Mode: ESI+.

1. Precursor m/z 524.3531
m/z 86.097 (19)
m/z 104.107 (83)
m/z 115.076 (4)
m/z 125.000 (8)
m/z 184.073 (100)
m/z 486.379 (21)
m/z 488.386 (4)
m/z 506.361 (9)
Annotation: Fragments with one fitting formula: 104.107 C5H14NO+, 86.097 C5H12N+. Possible markers: 104.107 (choline). Retention time: 11.0 min.

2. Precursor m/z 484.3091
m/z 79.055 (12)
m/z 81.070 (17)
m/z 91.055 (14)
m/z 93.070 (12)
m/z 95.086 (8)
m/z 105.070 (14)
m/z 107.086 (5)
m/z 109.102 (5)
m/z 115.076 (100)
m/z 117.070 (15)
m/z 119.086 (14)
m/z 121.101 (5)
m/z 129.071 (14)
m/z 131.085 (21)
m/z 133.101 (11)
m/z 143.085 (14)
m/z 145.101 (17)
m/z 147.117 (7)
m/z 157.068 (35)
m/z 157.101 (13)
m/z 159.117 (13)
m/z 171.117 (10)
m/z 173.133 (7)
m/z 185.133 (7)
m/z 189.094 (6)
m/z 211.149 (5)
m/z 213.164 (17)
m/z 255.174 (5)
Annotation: Ion formula probably C26H46NO5S+. (p = 0.86). Retention time: 11.0 min.
Peak formulas, by exact mass: m/z 79.055 C6H7+ | m/z 81.070 C6H9+ | m/z 91.055 C7H7+ | m/z 93.070 C7H9+ | m/z 95.086 C7H11+ | m/z 105.070 C8H9+ | m/z 107.086 C8H11+ | m/z 109.102 C8H13+ | m/z 115.076 C6H11O2+ | m/z 117.070 C9H9+ | m/z 119.086 C9H11+ | m/z 121.101 C9H13+ | m/z 131.085 C10H11+ | m/z 133.101 C10H13+ | m/z 143.085 C11H11+ | m/z 145.101 C11H13+ | m/z 147.117 C11H15+ | m/z 157.068 C8H13OS+ | m/z 157.101 C12H13+ | m/z 159.117 C12H15+ | m/z 171.117 C13H15+ | m/z 173.133 C13H17+ | m/z 185.133 C14H17+ | m/z 189.094 C9H17O2S+ | m/z 211.149 C16H19+ | m/z 213.164 C16H21+ | m/z 255.174 C18H23O+

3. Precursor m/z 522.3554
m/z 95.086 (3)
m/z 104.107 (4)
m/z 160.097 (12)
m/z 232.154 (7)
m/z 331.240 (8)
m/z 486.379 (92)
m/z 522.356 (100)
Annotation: Ion formula probably C28H53KNO5+. This ion alone may not settle the call. Retention time: 11.1 min.

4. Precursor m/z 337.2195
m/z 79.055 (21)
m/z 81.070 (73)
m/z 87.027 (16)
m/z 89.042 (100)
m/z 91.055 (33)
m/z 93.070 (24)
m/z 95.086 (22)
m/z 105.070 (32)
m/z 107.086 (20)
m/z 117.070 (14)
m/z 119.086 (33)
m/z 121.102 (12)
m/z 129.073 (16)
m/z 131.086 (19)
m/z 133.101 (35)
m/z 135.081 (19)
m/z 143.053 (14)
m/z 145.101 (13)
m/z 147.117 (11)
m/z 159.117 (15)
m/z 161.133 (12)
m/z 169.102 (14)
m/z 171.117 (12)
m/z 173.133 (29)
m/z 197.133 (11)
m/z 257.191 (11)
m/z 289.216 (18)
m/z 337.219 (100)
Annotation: Formula candidates: C20H33O2S+ (score 0.87, explains 92%). If C20H33O2S+: fragments: 257.191 C18H25O+, 173.133 C13H17+, 171.117 C13H15+, 169.102 C13H13+, 161.133 C12H17+, 159.117 C12H15+, 147.117 C11H15+, 145.101 C11H13+, 143.053 C7H11OS+, 135.081 C9H11O+, 133.101 C10H13+, 131.086 C10H11+, 129.073 C7H13S+, 121.102 C9H13+, 119.086 C9H11+, 117.070 C9H9+, 107.086 C8H11+, 105.070 C8H9+, 95.086 C7H11+, 93.070 C7H9+, 91.055 C7H7+, 89.042 C4H9S+, 87.027 C4H7S+, 81.070 C6H9+, 79.055 C6H7+. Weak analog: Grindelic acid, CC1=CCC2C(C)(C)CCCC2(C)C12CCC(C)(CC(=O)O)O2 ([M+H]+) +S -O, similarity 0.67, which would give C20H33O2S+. Retention time: 11.1 min.

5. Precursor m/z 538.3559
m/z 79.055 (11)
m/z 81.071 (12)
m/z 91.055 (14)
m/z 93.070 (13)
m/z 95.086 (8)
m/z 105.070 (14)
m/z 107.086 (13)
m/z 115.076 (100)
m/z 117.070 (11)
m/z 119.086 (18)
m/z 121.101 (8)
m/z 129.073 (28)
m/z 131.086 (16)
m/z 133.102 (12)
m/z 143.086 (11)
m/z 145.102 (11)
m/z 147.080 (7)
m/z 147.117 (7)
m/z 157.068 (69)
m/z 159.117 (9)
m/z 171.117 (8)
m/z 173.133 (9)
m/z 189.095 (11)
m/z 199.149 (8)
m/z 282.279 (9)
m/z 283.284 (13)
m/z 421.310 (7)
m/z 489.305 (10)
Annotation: Formula candidates: C30H52NO5S+ (score 0.86, explains 88%). The first would be C30H51NO5S as [M+H]+. If C30H52NO5S+: fragment formulas: 489.305 C29H45O4S+, 421.310 C29H41O2+, 199.149 C15H19+, 189.095 C9H17O2S+, 173.133 C13H17+, 171.117 C13H15+, 159.117 C12H15+, 157.068 C8H13OS+, 147.117 C11H15+, 147.080 C10H11O+, 145.102 C11H13+, 143.086 C11H11+, 133.102 C10H13+, 131.086 C10H11+, 129.073 C7H13S+, 121.101 C9H13+, 119.086 C9H11+, 117.070 C9H9+, 115.076 C6H11O2+, 107.086 C8H11+, 105.070 C8H9+, 95.086 C7H11+, 93.070 C7H9+, 91.055 C7H7+, 81.071 C6H9+, 79.055 C6H7+. Retention time: 11.2 min.

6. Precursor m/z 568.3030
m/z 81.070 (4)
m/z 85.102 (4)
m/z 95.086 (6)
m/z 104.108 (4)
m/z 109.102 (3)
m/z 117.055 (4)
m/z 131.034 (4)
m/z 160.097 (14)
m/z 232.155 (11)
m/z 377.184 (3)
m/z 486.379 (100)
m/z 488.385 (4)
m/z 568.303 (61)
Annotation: Fragments with one fitting formula: 160.097 C7H14NO3+, 95.086 C7H11+. Retention time: 11.4 min.

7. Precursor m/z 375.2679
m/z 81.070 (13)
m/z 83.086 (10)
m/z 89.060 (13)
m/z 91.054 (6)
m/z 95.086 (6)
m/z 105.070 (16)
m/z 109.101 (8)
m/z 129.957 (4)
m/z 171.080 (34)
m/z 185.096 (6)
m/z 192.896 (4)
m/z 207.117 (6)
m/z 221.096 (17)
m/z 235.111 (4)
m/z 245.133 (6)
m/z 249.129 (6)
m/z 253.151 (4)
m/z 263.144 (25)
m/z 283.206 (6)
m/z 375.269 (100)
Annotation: Ion formula probably C27H35O+. This scan alone may not settle the call. (p = 0.78). Retention time: 11.9 min.
Peak formulas, by exact mass: m/z 81.070 C6H9+ | m/z 83.086 C6H11+ | m/z 91.054 C7H7+ | m/z 95.086 C7H11+ | m/z 105.070 C8H9+ | m/z 109.101 C8H13+ | m/z 171.080 C12H11O+ | m/z 185.096 C13H13O+ | m/z 207.117 C16H15+ | m/z 221.096 C16H13O+ | m/z 245.133 C19H17+ | m/z 249.129 C18H17O+ | m/z 263.144 C19H19O+ | m/z 283.206 C20H27O+ (C7H8 lost) | m/z 375.269 precursor

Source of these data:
Source given for the study: environmental samples
Instrument: Q Exactive
Study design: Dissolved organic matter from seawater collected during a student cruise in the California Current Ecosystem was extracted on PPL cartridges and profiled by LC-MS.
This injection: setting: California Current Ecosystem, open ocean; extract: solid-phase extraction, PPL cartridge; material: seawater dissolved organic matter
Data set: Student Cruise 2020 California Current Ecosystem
Tags: DOM, Ocean, CCE
Accession: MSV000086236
